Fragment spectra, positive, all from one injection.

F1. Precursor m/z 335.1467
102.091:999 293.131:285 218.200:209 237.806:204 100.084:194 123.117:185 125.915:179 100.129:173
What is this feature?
Low-mass fragments fit 123.117 C9H15+, 102.091 C5H12NO+. Observed at 165 s.

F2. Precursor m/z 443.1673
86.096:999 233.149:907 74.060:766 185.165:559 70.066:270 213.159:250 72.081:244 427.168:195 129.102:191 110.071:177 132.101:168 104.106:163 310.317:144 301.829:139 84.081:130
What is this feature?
Tentative formulas, best first: C20H23N6O6+ (score 0.27, explains 86%). Low-mass fragments fit 129.102 C6H13N2O+, 110.071 C5H8N3+, 104.106 C5H14NO+, 86.096 C5H12N+, 84.081 C5H10N+, 74.060 C3H8NO+, 72.081 C4H10N+, 70.066 C4H8N+. Commonly read as 110.071 (histidine immonium), 104.106 (choline), 86.096 (leucine or isoleucine immonium), though other structures fit. Observed at 179 s.

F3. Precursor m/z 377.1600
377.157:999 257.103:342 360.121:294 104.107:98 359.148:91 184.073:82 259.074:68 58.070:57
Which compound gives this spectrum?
Tentative formulas, best first: C17H27N2NaO4P+ (score 0.34, explains 91%). Low-mass fragments fit 104.107 C5H14NO+. Commonly read as 104.107 (choline), though other structures fit. Observed at 180 s.

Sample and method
Source: Mus musculus
Acquired on: Q Exactive
Preparation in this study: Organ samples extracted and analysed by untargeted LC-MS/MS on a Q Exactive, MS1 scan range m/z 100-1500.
Sample: material: heart; sex: female
Project: ABX 3D Mouse Plates 22-28
Repository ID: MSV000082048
